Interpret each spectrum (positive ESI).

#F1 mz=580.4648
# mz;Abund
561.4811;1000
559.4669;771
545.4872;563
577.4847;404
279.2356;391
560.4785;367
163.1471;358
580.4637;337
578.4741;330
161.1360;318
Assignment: No confident formula. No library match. RT 373 s.

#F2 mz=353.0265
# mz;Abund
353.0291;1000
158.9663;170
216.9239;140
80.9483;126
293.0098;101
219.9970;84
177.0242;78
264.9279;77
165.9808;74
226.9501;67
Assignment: No confident formula. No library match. RT 14 s.

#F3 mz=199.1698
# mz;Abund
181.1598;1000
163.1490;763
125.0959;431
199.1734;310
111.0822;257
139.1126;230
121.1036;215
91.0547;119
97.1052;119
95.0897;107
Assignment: [M+H]+ of C12H22O2; a weak lead is 5-Dodecanolide, CCCCCCCC1CCCC(=O)O1 or something close to it. Class: Lactones. RT 348 s.
Possible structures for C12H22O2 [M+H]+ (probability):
  0.19 7-Hexyloxepan-2-one, CCCCCCC1CCCCC(=O)O1
  0.12 5-Dodecanolide, CCCCCCCC1CCCC(=O)O1
  0.05 9-butyloxonan-2-one, CCCCC1CCCCCCC(=O)O1
  0.03 gamma-Dodecalactone, CCCCCCCCC1CCC(=O)O1
  0.61 not listed
Annotated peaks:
  181.1598 C12H21O+ loss of H2O
  163.1490 C12H19+ loss of 2 H2O
  139.1126 C9H15O+ loss of C3H8O
  125.0959 C8H13O+ loss of C4H10O
  91.0547 C7H7+

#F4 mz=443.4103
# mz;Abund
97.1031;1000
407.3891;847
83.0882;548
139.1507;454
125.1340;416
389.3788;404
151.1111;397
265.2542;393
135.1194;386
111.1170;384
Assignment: Ion formula probably C27H55O4+. Much of the strong signal is not assigned to this ion. RT 342 s.

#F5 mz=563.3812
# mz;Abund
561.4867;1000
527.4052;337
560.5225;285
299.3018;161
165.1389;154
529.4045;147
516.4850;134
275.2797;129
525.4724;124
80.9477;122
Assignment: Losses from the precursor: HCl to 527.4052. Fragments with one fitting formula: 165.1389 C10H17N2+. No confident formula. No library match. RT 394 s.

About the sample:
Sample origin: Homo sapiens
Acquired on: maXis
Dataset: DrugMetabolism
MassIVE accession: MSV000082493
